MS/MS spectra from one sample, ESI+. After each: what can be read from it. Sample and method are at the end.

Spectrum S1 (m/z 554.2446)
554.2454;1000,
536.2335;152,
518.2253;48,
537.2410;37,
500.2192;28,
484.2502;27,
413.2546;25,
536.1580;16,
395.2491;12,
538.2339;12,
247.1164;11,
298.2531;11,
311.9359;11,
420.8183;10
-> Ranked ion formulas (unconfirmed): C30H34F2N3O5+, score 0.17. Losses from the precursor: H2O to 536.2335, 2 H2O to 518.2253. It comes off at 4.1 min.

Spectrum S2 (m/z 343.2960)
240.2329;1000 = C15H30NO+,
241.2356;146,
179.0700;114,
144.0601;47,
121.1066;46,
278.1381;40
-> Tentative composition C19H39N2O3+. Likely class: Carboxylic acids and derivatives. It comes off at 4.8 min.

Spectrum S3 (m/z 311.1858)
209.1167;1000 = C12H17O3+,
153.0557;228 = C8H9O3+,
210.1189;143,
191.1046;131,
192.1059;103,
237.1016;92,
133.0653;64 = C9H9O+,
123.0768;57,
109.0140;54 = C2H5O5+,
161.0616;53 = C10H9O2+,
230.1169;52,
121.0437;50,
151.0688;50,
125.0225;50 = C6H5O3+
-> Likely formula C17H26O5 ([M+H]+, ion C17H27O5+). A better scan would help confirm this. It comes off at 5.1 min.

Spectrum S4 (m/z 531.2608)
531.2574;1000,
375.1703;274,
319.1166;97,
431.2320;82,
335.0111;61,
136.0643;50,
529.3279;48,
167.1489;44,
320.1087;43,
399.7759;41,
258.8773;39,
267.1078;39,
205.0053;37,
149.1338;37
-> By mass alone: 149.1338 C11H17+. It comes off at 6.9 min.

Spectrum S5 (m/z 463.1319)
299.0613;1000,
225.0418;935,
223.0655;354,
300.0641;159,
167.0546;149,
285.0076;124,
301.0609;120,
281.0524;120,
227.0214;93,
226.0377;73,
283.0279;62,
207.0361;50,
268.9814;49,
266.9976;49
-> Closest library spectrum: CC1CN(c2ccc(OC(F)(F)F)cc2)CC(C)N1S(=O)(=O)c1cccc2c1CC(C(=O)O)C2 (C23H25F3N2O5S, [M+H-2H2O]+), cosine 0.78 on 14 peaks; too weak to name it. It comes off at 7.1 min.

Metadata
MS platform: maXis
Run type: blank
Study: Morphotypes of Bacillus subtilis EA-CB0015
